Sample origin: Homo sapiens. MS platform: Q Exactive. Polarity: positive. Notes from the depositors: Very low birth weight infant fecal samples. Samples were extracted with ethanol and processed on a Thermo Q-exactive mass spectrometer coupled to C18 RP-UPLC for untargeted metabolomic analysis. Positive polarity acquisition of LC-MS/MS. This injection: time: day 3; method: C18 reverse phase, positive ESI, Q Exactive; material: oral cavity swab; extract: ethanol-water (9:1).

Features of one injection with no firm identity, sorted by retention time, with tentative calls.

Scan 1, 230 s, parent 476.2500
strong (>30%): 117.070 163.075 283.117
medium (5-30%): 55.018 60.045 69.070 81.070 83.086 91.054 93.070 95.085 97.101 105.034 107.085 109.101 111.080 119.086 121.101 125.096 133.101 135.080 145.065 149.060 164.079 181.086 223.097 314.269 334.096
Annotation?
Tentative composition C22H38NO10+. (p = 0.59).
Assigned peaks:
m/z 55.018 C3H3O+
m/z 69.070 C5H9+
m/z 81.070 C6H9+
m/z 83.086 C6H11+
m/z 91.054 C7H7+
m/z 93.070 C7H9+
m/z 95.085 C7H11+
m/z 97.101 C7H13+
m/z 105.034 C7H5O+
m/z 107.085 C8H11+
m/z 109.101 C8H13+
m/z 111.080 C7H11O+
m/z 117.070 C9H9+
m/z 119.086 C9H11+
m/z 121.101 C9H13+
m/z 125.096 C8H13O+
m/z 133.101 C10H13+
m/z 135.080 C9H11O+
m/z 145.065 C10H9O+
m/z 149.060 C9H9O2+
m/z 163.075 C10H11O2+
m/z 181.086 C10H13O3+
m/z 223.097 C12H15O4+
m/z 283.117 C14H19O6+ (C8H19NO4 lost)
m/z 314.269 C18H36NO3+ (C4H2O7 lost)

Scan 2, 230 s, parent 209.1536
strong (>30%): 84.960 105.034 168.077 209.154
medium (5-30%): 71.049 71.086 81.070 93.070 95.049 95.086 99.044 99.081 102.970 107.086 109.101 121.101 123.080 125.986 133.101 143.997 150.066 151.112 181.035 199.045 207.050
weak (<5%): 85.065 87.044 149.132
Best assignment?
C13H21O2+; most likely C13H20O2 as [M+H]+. No structure assigned.

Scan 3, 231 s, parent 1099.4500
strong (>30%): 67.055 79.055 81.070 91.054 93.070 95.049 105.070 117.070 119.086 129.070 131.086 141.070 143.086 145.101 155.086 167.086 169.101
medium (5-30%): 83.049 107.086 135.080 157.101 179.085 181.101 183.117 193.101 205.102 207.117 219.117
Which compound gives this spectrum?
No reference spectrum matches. No formula scored well. Low-mass fragments fit 169.101 C13H13+, 157.101 C12H13+, 155.086 C12H11+, 145.101 C11H13+, 143.086 C11H11+, 141.070 C11H9+, 131.086 C10H11+, 129.070 C10H9+, 119.086 C9H11+, 117.070 C9H9+, 107.086 C8H11+, 105.070 C8H9+, 93.070 C7H9+, 91.054 C7H7+, 81.070 C6H9+, 79.055 C6H7+, 67.055 C5H7+. Commonly read as 91.054 (benzyl or tropylium), though other structures fit.

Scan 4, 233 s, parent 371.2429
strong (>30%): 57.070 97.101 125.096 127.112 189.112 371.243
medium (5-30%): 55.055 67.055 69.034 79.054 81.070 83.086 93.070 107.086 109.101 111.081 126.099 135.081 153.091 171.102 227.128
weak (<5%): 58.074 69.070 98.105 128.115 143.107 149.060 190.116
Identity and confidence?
Tentative composition C20H35O6+. (p = 0.88).
Assigned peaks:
m/z 55.055 C4H7+
m/z 57.070 C4H9+
m/z 67.055 C5H7+
m/z 69.034 C4H5O+
m/z 79.054 C6H7+
m/z 81.070 C6H9+
m/z 83.086 C6H11+
m/z 93.070 C7H9+
m/z 97.101 C7H13+
m/z 107.086 C8H11+
m/z 109.101 C8H13+
m/z 111.081 C7H11O+
m/z 125.096 C8H13O+
m/z 127.112 C8H15O+
m/z 135.081 C9H11O+
m/z 143.107 C8H15O2+
m/z 153.091 C9H13O2+
m/z 171.102 C9H15O3+
m/z 189.112 C9H17O4+ (C11H18O2 lost)
m/z 227.128 C12H19O4+ (C8H16O2 lost)
m/z 371.243 C20H35O6+ (precursor)

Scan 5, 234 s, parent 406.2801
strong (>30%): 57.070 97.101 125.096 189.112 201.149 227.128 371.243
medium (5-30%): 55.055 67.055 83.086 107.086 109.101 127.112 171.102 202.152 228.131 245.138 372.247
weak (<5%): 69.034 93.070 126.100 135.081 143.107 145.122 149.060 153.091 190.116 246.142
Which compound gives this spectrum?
Tentative composition C20H40NO7+.
Assigned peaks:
m/z 55.055 C4H7+
m/z 57.070 C4H9+
m/z 67.055 C5H7+
m/z 83.086 C6H11+
m/z 97.101 C7H13+
m/z 107.086 C8H11+
m/z 109.101 C8H13+
m/z 125.096 C8H13O+
m/z 127.112 C8H15O+
m/z 135.081 C9H11O+
m/z 153.091 C9H13O2+
m/z 171.102 C9H15O3+
m/z 189.112 C9H17O4+
m/z 201.149 C11H21O3+
m/z 245.138 C12H21O5+ (C8H19NO2 lost)
m/z 371.243 C20H35O6+ (H2O + NH3 lost)

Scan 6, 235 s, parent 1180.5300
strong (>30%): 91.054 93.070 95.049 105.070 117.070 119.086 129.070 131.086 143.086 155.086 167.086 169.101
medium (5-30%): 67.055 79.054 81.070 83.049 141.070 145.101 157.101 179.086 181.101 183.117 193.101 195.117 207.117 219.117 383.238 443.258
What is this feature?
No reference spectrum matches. No formula scored well. Low-mass fragments fit 169.101 C13H13+, 157.101 C12H13+, 155.086 C12H11+, 145.101 C11H13+, 143.086 C11H11+, 141.070 C11H9+, 131.086 C10H11+, 129.070 C10H9+, 119.086 C9H11+, 117.070 C9H9+, 105.070 C8H9+, 93.070 C7H9+, 91.054 C7H7+, 81.070 C6H9+, 79.054 C6H7+, 67.055 C5H7+. Commonly read as 91.054 (benzyl or tropylium), though other structures fit.

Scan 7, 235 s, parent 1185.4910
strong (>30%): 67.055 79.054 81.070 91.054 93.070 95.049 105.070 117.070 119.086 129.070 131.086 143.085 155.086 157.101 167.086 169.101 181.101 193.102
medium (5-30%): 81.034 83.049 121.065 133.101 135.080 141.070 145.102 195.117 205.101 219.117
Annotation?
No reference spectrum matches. No formula scored well. Low-mass fragments fit 169.101 C13H13+, 157.101 C12H13+, 155.086 C12H11+, 145.102 C11H13+, 143.085 C11H11+, 141.070 C11H9+, 133.101 C10H13+, 131.086 C10H11+, 129.070 C10H9+, 121.065 C8H9O+, 119.086 C9H11+, 117.070 C9H9+, 105.070 C8H9+, 93.070 C7H9+, 91.054 C7H7+, 81.070 C6H9+, 81.034 C5H5O+, 79.054 C6H7+, 67.055 C5H7+. Commonly read as 91.054 (benzyl or tropylium), though other structures fit.

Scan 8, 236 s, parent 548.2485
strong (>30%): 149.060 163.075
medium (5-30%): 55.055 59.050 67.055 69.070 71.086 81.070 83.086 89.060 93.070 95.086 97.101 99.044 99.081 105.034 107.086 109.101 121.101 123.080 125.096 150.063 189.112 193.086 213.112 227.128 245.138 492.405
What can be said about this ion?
Tentative composition C28H38NO10+. (p = 0.57).
Assigned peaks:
m/z 55.055 C4H7+
m/z 59.050 C3H7O+
m/z 67.055 C5H7+
m/z 69.070 C5H9+
m/z 71.086 C5H11+
m/z 81.070 C6H9+
m/z 83.086 C6H11+
m/z 89.060 C4H9O2+
m/z 93.070 C7H9+
m/z 95.086 C7H11+
m/z 97.101 C7H13+
m/z 99.044 C5H7O2+
m/z 99.081 C6H11O+
m/z 105.034 C7H5O+
m/z 107.086 C8H11+
m/z 109.101 C8H13+
m/z 121.101 C9H13+
m/z 123.080 C8H11O+
m/z 125.096 C8H13O+
m/z 149.060 C9H9O2+
m/z 163.075 C10H11O2+
m/z 189.112 C9H17O4+
m/z 193.086 C11H13O3+
m/z 213.112 C11H17O4+
m/z 227.128 C12H19O4+
m/z 245.138 C12H21O5+
Candidates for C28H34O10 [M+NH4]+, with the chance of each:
bis[2-(2-benzoyloxyethoxy)ethyl] hexanedioate, O=C(CCCCC(=O)OCCOCCOC(=O)c1ccccc1)OCCOCCOC(=O)c1ccccc1, p=0.30
none of these, p=0.70

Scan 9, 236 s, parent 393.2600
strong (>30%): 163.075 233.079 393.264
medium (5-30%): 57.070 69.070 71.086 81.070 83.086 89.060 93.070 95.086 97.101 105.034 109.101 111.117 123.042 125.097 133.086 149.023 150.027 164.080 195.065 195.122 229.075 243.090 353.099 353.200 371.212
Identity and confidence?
C21H38NaO5+; most likely C21H38O5 as [M+Na]+. No structure assigned. A better scan would help confirm this. (p = 0.75).
Assigned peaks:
m/z 57.070 C4H9+
m/z 69.070 C5H9+
m/z 71.086 C5H11+
m/z 81.070 C6H9+
m/z 83.086 C6H11+
m/z 93.070 C7H9+
m/z 95.086 C7H11+
m/z 97.101 C7H13+
m/z 105.034 C7H5O+
m/z 109.101 C8H13+
m/z 111.117 C8H15+
m/z 123.042 C5H8NaO2+
m/z 125.097 C8H13O+
m/z 163.075 C10H11O2+
m/z 195.122 C8H19O5+ (C13H19Na lost)
m/z 393.264 C21H38NaO5+ (precursor)

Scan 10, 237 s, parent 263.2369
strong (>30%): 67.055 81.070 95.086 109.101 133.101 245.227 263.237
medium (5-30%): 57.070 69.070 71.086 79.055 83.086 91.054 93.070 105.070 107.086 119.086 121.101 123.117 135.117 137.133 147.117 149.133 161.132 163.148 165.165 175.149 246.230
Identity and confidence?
Ion formula C18H31O+; adduct and structure open. (p = 1.00).
Assigned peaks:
m/z 57.070 C4H9+
m/z 67.055 C5H7+ (C13H24O lost)
m/z 69.070 C5H9+ (C13H22O lost)
m/z 71.086 C5H11+ (C13H20O lost)
m/z 79.055 C6H7+ (C12H24O lost)
m/z 81.070 C6H9+ (C12H22O lost)
m/z 83.086 C6H11+ (C12H20O lost)
m/z 91.054 C7H7+ (C11H24O lost)
m/z 93.070 C7H9+ (C11H22O lost)
m/z 95.086 C7H11+ (C11H20O lost)
m/z 105.070 C8H9+ (C10H22O lost)
m/z 107.086 C8H11+ (C10H20O lost)
m/z 109.101 C8H13+ (C10H18O lost)
m/z 119.086 C9H11+ (C9H20O lost)
m/z 121.101 C9H13+ (C9H18O lost)
m/z 123.117 C9H15+ (C9H16O lost)
m/z 133.101 C10H13+ (C8H18O lost)
m/z 135.117 C10H15+ (C8H16O lost)
m/z 137.133 C10H17+ (C8H14O lost)
m/z 147.117 C11H15+ (C7H16O lost)
m/z 149.133 C11H17+ (C7H14O lost)
m/z 161.132 C12H17+ (C6H14O lost)
m/z 163.148 C12H19+ (C6H12O lost)
m/z 165.165 C12H21+ (C6H10O lost)
m/z 175.149 C13H19+ (C5H12O lost)
m/z 245.227 C18H29+ (H2O lost)
m/z 263.237 C18H31O+ (precursor)

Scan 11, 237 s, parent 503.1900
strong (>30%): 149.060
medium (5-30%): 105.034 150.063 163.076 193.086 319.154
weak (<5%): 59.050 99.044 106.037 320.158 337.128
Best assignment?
C26H31O10+; most likely C26H30O10 as [M+H]+. No structure assigned. (p = 0.81).
Assigned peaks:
m/z 59.050 C3H7O+
m/z 99.044 C5H7O2+
m/z 105.034 C7H5O+
m/z 149.060 C9H9O2+
m/z 163.076 C10H11O2+
m/z 193.086 C11H13O3+
m/z 319.154 C18H23O5+ (C8H8O5 lost)
Candidates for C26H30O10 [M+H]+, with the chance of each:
O=C(CCC(=O)OCCOCCOC(=O)c1ccccc1)OCCOCCOC(=O)c1ccccc1 (in silico), p=0.17
none of these, p=0.83

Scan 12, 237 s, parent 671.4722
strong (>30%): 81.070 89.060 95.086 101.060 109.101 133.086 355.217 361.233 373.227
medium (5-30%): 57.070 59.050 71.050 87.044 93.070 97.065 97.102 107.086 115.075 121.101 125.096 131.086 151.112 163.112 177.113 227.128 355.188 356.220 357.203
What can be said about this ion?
Tentative composition C35H68NaO10+. This spectrum alone may not be enough to confirm it. (p = 0.55).
Assigned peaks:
m/z 57.070 C4H9+
m/z 59.050 C3H7O+
m/z 71.050 C4H7O+
m/z 81.070 C6H9+
m/z 87.044 C4H7O2+
m/z 93.070 C7H9+
m/z 95.086 C7H11+
m/z 97.065 C6H9O+
m/z 97.102 C7H13+
m/z 101.060 C5H9O2+
m/z 107.086 C8H11+
m/z 109.101 C8H13+
m/z 115.075 C6H11O2+
m/z 121.101 C9H13+
m/z 125.096 C8H13O+
m/z 131.086 C10H11+
m/z 151.112 C10H15O+
m/z 163.112 C11H15O+
m/z 227.128 C12H19O4+

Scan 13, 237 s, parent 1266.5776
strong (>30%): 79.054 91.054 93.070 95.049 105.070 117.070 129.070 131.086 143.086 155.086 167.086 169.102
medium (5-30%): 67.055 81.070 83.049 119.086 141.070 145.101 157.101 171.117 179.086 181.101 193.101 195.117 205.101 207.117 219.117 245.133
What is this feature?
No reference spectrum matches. No formula scored well. Low-mass fragments fit 171.117 C13H15+, 169.102 C13H13+, 157.101 C12H13+, 155.086 C12H11+, 145.101 C11H13+, 143.086 C11H11+, 141.070 C11H9+, 131.086 C10H11+, 129.070 C10H9+, 119.086 C9H11+, 117.070 C9H9+, 105.070 C8H9+, 93.070 C7H9+, 91.054 C7H7+, 81.070 C6H9+, 79.054 C6H7+, 67.055 C5H7+. Commonly read as 91.054 (benzyl or tropylium), though other structures fit.

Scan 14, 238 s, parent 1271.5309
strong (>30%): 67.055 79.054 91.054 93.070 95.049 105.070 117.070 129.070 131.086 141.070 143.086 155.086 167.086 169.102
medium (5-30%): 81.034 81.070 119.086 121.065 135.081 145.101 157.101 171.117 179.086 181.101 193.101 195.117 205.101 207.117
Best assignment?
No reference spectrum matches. No formula scored well. Low-mass fragments fit 171.117 C13H15+, 169.102 C13H13+, 157.101 C12H13+, 155.086 C12H11+, 145.101 C11H13+, 143.086 C11H11+, 141.070 C11H9+, 131.086 C10H11+, 129.070 C10H9+, 121.065 C8H9O+, 119.086 C9H11+, 117.070 C9H9+, 105.070 C8H9+, 93.070 C7H9+, 91.054 C7H7+, 81.070 C6H9+, 79.054 C6H7+, 67.055 C5H7+. Commonly read as 91.054 (benzyl or tropylium), though other structures fit.

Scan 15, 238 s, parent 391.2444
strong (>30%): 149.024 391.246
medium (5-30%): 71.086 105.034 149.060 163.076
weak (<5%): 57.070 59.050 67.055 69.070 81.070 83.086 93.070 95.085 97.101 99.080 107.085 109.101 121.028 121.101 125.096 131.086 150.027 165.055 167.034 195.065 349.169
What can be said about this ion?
C21H36NaO5+; most likely C21H36O5 as [M+Na]+. No structure assigned. A better scan would help confirm this. (p = 0.86).
Assigned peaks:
m/z 57.070 C4H9+
m/z 71.086 C5H11+
m/z 95.085 C7H11+
m/z 105.034 C7H5O+
m/z 149.024 C8H5O3+
m/z 149.060 C9H9O2+
m/z 163.076 C10H11O2+
m/z 165.055 C9H9O3+
m/z 167.034 C8H7O4+
m/z 195.065 C10H11O4+ (C11H25NaO lost)
m/z 391.246 C21H36NaO5+ (precursor)

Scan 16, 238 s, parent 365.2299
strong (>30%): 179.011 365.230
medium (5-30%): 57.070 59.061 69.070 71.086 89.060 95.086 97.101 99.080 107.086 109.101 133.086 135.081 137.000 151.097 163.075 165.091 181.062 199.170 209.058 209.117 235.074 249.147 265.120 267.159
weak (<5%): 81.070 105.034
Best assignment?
Tentative composition C21H33O5+. A better scan would help confirm this. (p = 0.72).
Assigned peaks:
m/z 57.070 C4H9+
m/z 69.070 C5H9+
m/z 71.086 C5H11+
m/z 81.070 C6H9+
m/z 95.086 C7H11+
m/z 97.101 C7H13+
m/z 99.080 C6H11O+
m/z 105.034 C7H5O+
m/z 107.086 C8H11+
m/z 109.101 C8H13+
m/z 135.081 C9H11O+
m/z 151.097 C6H15O4+
m/z 163.075 C10H11O2+
m/z 165.091 C10H13O2+
m/z 199.170 C12H23O2+ (C9H10O3 lost)
m/z 209.117 C12H17O3+ (C9H16O2 lost)
m/z 267.159 C15H23O4+ (C6H10O lost)
m/z 365.230 C21H33O5+ (precursor)

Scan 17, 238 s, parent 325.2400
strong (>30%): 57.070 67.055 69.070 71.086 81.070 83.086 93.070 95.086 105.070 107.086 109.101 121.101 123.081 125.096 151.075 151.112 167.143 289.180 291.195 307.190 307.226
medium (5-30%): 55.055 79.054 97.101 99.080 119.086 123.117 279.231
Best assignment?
Tentative composition C19H33O4+. (p = 0.72).
Assigned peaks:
m/z 55.055 C4H7+
m/z 57.070 C4H9+
m/z 67.055 C5H7+
m/z 69.070 C5H9+
m/z 71.086 C5H11+
m/z 79.054 C6H7+
m/z 81.070 C6H9+
m/z 83.086 C6H11+
m/z 93.070 C7H9+
m/z 95.086 C7H11+
m/z 97.101 C7H13+
m/z 99.080 C6H11O+
m/z 105.070 C8H9+
m/z 107.086 C8H11+
m/z 109.101 C8H13+
m/z 119.086 C9H11+
m/z 121.101 C9H13+
m/z 123.081 C8H11O+
m/z 123.117 C9H15+
m/z 125.096 C8H13O+
m/z 151.075 C9H11O2+ (C10H22O2 lost)
m/z 151.112 C10H15O+ (C9H18O3 lost)
m/z 167.143 C11H19O+ (C8H14O3 lost)
m/z 279.231 C18H31O2+ (CH2O2 lost)
m/z 291.195 C18H27O3+ (CH6O lost)
m/z 307.226 C19H31O3+ (H2O lost)

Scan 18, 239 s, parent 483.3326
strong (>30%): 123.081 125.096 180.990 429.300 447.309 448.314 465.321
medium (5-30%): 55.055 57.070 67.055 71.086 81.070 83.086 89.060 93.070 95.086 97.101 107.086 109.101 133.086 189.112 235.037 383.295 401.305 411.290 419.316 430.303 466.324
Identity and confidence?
Tentative composition C27H47O7+. A better scan would help confirm this. (p = 0.84).
Assigned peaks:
m/z 55.055 C4H7+
m/z 57.070 C4H9+
m/z 67.055 C5H7+
m/z 71.086 C5H11+
m/z 81.070 C6H9+
m/z 83.086 C6H11+
m/z 93.070 C7H9+
m/z 95.086 C7H11+
m/z 97.101 C7H13+
m/z 107.086 C8H11+
m/z 109.101 C8H13+
m/z 123.081 C8H11O+
m/z 125.096 C8H13O+
m/z 189.112 C9H17O4+
m/z 383.295 C26H39O2+ (CH8O5 lost)
m/z 401.305 C26H41O3+ (CH6O4 lost)
m/z 411.290 C27H39O3+ (H8O4 lost)
m/z 419.316 C26H43O4+ (CH2O2 + H2O lost)
m/z 429.300 C27H41O4+ (3 H2O lost)
m/z 447.309 C27H43O5+ (2 H2O lost)
m/z 465.321 C27H45O6+ (H2O lost)

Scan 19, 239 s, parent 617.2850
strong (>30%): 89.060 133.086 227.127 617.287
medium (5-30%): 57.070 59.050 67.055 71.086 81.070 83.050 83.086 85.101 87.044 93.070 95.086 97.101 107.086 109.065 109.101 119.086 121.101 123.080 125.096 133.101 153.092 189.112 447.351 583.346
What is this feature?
C38H42NaO6+; most likely C38H42O6 as [M+Na]+. No structure assigned. Another ion of the same compound would help confirm this. (p = 0.89).
Assigned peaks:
m/z 57.070 C4H9+
m/z 59.050 C3H7O+
m/z 67.055 C5H7+
m/z 71.086 C5H11+
m/z 81.070 C6H9+
m/z 83.050 C5H7O+
m/z 83.086 C6H11+
m/z 85.101 C6H13+
m/z 87.044 C4H7O2+
m/z 93.070 C7H9+
m/z 95.086 C7H11+
m/z 97.101 C7H13+
m/z 107.086 C8H11+
m/z 109.065 C7H9O+
m/z 109.101 C8H13+
m/z 119.086 C9H11+
m/z 121.101 C9H13+
m/z 123.080 C8H11O+
m/z 125.096 C8H13O+
m/z 133.101 C10H13+
m/z 153.092 C9H13O2+
m/z 189.112 C9H17O4+
m/z 227.127 C12H19O4+
m/z 617.287 C38H42NaO6+ (precursor)
